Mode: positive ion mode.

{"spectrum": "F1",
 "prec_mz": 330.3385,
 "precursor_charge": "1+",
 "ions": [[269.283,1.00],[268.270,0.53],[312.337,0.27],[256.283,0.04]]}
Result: Best ion formula, uncertain: C20H44NO2+. This scan alone may not settle the call. Retention 8.2 min.

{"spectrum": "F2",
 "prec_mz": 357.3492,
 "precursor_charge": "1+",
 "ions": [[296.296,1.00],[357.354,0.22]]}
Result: C21H45N2O2+; most likely C21H44N2O2 as [M+H]+. No structure assigned. This scan alone may not settle the call. Estimated probability 0.91. Retention 8.2 min.
Peaks: 296.296 C19H38NO+
Structure candidates for C21H44N2O2 [M+H]+, most likely first: 0.45 3-(hexadecanoylamino)-N,N-dimethylpropan-1-amine oxide, CCCCCCCCCCCCCCCC(=O)NCCC[N+](C)(C)[O-]; 0.55 other

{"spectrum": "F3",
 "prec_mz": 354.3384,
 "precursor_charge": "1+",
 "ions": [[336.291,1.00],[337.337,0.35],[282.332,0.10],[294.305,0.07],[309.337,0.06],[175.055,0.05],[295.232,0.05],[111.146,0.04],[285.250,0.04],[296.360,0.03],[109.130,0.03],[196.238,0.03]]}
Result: Best ion formula, uncertain: C22H44NO2+. Much of the strong signal is not assigned to this ion. Retention 8.3 min.

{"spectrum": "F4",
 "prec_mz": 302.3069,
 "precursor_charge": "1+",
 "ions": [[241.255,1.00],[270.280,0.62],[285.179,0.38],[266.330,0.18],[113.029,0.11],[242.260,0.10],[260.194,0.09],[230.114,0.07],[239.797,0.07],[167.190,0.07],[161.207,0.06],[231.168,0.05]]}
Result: C18H40NO2+; most likely C18H39NO2 as [M+H]+. No structure assigned. Estimated probability 0.79. Retention 8.4 min.
Peaks: 241.255 C16H33O+; 270.280 C17H36NO+
Structure candidates, most likely first: 0.09 stearic acid, CCCCCCCCCCCCCCCCCC(=O)O as [M+NH4]+; 0.04 N-(2,2-dimethoxyethyl)tetradecan-1-amine, CCCCCCCCCCCCCCNCC(OC)OC as [M+H]+; 0.87 other

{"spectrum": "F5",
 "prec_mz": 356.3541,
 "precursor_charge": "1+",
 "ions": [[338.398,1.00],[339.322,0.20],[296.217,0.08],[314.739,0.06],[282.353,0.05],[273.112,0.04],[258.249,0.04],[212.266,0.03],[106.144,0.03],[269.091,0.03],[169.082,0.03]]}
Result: The ion is C22H46NO2+. Much of the strong signal is not assigned to this ion. Retention 8.5 min.

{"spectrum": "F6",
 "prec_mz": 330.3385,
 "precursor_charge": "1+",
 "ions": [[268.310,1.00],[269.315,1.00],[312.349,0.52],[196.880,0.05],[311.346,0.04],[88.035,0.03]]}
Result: Best ion formula, uncertain: C20H44NO2+. Much of the strong signal is not assigned to this ion. Retention 8.5 min.

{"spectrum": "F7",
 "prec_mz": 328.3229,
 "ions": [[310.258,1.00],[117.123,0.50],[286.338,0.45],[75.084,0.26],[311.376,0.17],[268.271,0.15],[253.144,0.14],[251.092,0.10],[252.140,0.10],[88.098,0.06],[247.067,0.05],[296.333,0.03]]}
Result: Best ion formula, uncertain: C20H42NO2+. Much of the strong signal is not assigned to this ion. Retention 8.6 min.

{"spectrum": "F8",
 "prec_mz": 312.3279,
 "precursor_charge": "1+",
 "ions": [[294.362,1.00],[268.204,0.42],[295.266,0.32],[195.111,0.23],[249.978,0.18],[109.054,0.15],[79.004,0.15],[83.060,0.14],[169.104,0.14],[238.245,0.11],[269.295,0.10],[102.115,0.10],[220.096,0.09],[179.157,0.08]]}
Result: Best ion formula, uncertain: C20H42NO+. This scan alone may not settle the call. Much of the strong signal is not assigned to this ion. Retention 8.6 min.

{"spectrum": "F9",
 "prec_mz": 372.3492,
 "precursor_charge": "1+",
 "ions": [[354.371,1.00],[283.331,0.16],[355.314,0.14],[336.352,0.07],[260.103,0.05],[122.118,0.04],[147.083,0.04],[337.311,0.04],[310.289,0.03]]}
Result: Best ion formula, uncertain: C22H46NO3+. Much of the strong signal is not assigned to this ion. Retention 8.6 min.

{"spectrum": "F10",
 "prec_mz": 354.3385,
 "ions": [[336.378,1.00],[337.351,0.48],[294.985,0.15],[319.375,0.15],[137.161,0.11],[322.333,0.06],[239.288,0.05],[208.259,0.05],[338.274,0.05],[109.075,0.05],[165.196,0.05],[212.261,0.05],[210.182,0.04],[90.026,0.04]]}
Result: Best ion formula, uncertain: C22H44NO2+. This scan alone may not settle the call. Much of the strong signal is not assigned to this ion. Retention 8.6 min.

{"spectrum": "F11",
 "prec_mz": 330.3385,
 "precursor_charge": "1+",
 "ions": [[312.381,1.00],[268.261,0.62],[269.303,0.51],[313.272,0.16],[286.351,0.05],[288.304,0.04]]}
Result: Best ion formula, uncertain: C20H44NO2+. This scan alone may not settle the call. Much of the strong signal is not assigned to this ion. Retention 8.7 min.

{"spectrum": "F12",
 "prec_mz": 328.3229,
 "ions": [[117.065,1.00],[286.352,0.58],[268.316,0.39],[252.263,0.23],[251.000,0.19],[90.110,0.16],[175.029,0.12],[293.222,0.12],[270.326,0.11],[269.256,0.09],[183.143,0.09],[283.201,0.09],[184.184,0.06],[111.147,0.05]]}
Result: Best ion formula, uncertain: C20H42NO2+. Much of the strong signal is not assigned to this ion. Retention 8.7 min.

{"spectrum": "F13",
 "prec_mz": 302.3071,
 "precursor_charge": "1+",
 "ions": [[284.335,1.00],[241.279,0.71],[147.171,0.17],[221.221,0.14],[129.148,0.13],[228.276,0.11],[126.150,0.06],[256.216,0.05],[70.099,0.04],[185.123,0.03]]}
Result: Best ion formula, uncertain: C18H40NO2+. Much of the strong signal is not assigned to this ion. Retention 8.7 min.

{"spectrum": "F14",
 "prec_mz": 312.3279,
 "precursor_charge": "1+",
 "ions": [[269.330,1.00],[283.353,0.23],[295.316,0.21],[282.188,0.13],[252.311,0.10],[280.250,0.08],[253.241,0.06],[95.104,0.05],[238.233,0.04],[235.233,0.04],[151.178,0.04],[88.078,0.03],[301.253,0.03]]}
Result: Best ion formula, uncertain: C20H42NO+. This ion alone may not settle the call. Much of the strong signal is not assigned to this ion. Retention 8.8 min.

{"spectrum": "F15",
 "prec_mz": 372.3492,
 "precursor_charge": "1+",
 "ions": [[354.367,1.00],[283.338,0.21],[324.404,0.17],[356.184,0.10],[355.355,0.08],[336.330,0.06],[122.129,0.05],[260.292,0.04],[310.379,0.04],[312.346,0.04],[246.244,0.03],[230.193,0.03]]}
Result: Best ion formula, uncertain: C22H46NO3+. Much of the strong signal is not assigned to this ion. Retention 8.8 min.

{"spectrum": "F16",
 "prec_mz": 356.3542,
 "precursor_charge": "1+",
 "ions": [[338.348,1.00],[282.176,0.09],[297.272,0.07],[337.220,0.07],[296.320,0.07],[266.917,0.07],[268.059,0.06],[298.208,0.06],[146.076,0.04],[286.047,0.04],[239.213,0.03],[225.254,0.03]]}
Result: Best ion formula, uncertain: C22H46NO2+. Retention 8.8 min.

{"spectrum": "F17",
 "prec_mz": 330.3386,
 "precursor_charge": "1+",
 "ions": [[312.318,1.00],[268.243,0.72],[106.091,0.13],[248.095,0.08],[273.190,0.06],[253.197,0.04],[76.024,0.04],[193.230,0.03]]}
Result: Best ion formula, uncertain: C20H44NO2+. Much of the strong signal is not assigned to this ion. Retention 8.9 min.

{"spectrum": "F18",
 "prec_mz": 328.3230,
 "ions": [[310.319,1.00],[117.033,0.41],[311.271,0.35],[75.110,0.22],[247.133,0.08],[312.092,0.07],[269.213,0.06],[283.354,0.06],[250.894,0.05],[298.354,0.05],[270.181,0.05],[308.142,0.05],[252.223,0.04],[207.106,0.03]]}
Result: Best ion formula, uncertain: C20H42NO2+. Much of the strong signal is not assigned to this ion. Retention 8.9 min.

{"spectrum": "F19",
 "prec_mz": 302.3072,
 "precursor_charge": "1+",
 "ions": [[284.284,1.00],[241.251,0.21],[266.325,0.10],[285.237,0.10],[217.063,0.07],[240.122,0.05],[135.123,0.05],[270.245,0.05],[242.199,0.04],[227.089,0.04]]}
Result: Best ion formula, uncertain: C18H40NO2+. Much of the strong signal is not assigned to this ion. Retention 8.9 min.

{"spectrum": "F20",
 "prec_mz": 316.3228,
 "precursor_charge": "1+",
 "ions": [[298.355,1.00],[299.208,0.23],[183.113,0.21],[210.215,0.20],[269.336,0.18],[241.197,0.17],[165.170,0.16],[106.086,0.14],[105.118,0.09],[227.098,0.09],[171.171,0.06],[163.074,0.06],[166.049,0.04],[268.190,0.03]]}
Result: Best ion formula, uncertain: C19H42NO2+. Much of the strong signal is not assigned to this ion. Retention 8.9 min.

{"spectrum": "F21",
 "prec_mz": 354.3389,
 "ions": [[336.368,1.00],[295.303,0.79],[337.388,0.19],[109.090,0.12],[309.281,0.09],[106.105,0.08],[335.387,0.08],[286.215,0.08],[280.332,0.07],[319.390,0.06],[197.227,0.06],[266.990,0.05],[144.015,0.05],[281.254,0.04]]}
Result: Best ion formula, uncertain: C22H44NO2+. Much of the strong signal is not assigned to this ion. Retention 9.0 min.

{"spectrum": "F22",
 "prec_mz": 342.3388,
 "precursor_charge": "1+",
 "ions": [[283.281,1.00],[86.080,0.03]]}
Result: The ion is C21H44NO2+. This scan alone may not settle the call. Much of the strong signal is not assigned to this ion. Retention 9.0 min.

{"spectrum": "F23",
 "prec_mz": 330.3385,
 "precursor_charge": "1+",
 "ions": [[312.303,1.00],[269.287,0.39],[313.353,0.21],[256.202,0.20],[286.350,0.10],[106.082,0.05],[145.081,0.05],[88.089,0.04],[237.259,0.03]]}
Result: Best ion formula, uncertain: C20H44NO2+. This scan alone may not settle the call. Retention 9.0 min.

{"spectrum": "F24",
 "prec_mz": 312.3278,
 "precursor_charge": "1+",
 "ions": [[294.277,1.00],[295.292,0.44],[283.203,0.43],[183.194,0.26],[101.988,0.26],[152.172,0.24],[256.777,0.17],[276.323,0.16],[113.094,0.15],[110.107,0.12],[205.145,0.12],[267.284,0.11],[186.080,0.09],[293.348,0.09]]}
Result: Best ion formula, uncertain: C20H42NO+. This scan alone may not settle the call. Much of the strong signal is not assigned to this ion. Retention 9.1 min.

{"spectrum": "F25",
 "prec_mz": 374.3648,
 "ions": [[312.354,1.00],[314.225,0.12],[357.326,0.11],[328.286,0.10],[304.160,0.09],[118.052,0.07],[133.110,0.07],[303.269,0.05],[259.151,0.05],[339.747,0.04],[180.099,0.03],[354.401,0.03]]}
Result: Best ion formula, uncertain: C22H48NO3+. Much of the strong signal is not assigned to this ion. Retention 9.2 min.

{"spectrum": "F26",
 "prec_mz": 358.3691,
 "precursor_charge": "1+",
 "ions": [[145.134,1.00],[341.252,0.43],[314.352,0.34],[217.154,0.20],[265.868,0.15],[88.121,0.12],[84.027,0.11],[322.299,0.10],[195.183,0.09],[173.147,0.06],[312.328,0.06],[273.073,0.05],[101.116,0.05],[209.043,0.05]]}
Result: Best ion formula, uncertain: C22H48NO2+. This scan alone may not settle the call. Retention 9.2 min.

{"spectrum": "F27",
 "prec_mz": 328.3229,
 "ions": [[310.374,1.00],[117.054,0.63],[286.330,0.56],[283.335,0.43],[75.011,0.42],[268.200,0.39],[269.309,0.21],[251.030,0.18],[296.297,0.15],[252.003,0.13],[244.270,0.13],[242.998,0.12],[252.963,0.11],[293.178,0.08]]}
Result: Best ion formula, uncertain: C20H42NO2+. Much of the strong signal is not assigned to this ion. Retention 9.2 min.

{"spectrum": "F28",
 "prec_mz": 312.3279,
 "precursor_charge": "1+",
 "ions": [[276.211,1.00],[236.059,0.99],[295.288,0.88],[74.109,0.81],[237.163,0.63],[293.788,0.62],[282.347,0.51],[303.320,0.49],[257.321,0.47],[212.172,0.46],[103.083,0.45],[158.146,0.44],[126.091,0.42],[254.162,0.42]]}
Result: Best ion formula, uncertain: C20H42NO+. This scan alone may not settle the call. Much of the strong signal is not assigned to this ion. Retention 9.3 min.

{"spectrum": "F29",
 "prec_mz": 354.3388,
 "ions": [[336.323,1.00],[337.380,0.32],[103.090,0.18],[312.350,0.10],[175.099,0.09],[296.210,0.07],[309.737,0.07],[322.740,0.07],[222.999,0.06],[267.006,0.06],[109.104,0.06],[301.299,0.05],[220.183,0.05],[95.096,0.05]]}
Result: Best ion formula, uncertain: C22H44NO2+. This scan alone may not settle the call. Retention 9.3 min.

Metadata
Organism: Homo sapiens
Instrument: LTQ Orbitrap Velos
Run details: material: cells; strain: HEK293T; treatment: viral protein NSP13 plasmid; time: 48 h
Title: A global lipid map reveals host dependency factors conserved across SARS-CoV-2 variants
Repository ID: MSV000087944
